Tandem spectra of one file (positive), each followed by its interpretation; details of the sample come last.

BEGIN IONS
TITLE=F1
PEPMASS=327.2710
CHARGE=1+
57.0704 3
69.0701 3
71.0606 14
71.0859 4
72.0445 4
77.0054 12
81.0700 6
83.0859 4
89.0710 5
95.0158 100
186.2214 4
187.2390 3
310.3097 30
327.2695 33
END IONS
Fragments with one fitting formula: 89.0710 C3H9N2O+, 81.0700 C6H9+, 71.0606 C3H7N2+. No confident formula. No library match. Retention 425 s.

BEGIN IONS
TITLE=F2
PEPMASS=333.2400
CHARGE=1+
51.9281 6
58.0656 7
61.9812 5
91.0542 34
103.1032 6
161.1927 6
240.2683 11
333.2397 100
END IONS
Fragments with one fitting formula: 91.0542 C7H7+, 58.0656 C3H8N+. Often a marker: 91.0542 (benzyl or tropylium); isomers are possible. No confident formula. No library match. Retention 436 s.

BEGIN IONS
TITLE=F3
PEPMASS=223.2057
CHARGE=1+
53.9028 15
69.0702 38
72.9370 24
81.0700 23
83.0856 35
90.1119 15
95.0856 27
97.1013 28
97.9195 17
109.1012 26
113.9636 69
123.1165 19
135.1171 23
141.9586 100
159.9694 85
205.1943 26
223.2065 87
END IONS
Ion formula C15H27O+; adduct and structure open. Retention 453 s.

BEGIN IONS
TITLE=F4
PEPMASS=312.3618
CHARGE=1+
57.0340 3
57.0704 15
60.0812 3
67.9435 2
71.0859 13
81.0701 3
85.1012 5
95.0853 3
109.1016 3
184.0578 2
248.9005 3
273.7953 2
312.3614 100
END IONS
Tentative composition C21H46N+. (p = 0.76). Retention 464 s.
Annotated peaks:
- m/z 57.0704 C4H9+
- m/z 60.0812 C3H10N+
- m/z 71.0859 C5H11+
- m/z 85.1012 C6H13+
- m/z 312.3614 precursor

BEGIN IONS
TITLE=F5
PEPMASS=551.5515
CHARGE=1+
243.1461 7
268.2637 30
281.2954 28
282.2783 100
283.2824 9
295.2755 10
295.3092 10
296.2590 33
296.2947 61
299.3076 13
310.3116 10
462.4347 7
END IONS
Tentatively N-[2-(hexadecanoylamino)ethyl]heptadecanamide, CCCCCCCCCCCCCCCCC(=O)NCCNC(=O)CCCCCCCCCCCCCCC or a related isomer (C35H70N2O2, [M+H]+). (p = 0.54). Retention 565 s.
Annotated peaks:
- m/z 268.2637 C17H34NO+
- m/z 281.2954 C18H37N2+
- m/z 282.2783 C18H36NO+
- m/z 295.2755 C18H35N2O+
- m/z 296.2590 C18H34NO2+
- m/z 296.2947 C19H38NO+
- m/z 310.3116 C20H40NO+
Candidates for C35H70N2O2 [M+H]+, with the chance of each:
- 54% N-[2-(hexadecanoylamino)ethyl]heptadecanamide, CCCCCCCCCCCCCCCCC(=O)NCCNC(=O)CCCCCCCCCCCCCCC
- 8% N-[3-(hexadecanoylamino)propyl]hexadecanamide, CCCCCCCCCCCCCCCC(=O)NCCCNC(=O)CCCCCCCCCCCCCCC
- 38% none of these

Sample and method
Sample origin: Rattus
Acquired on: Q Exactive
Preparation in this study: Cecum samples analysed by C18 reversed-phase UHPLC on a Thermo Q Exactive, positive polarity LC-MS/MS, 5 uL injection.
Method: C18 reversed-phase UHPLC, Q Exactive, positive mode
Material: cecum
Study: SEED - Rat Cecum
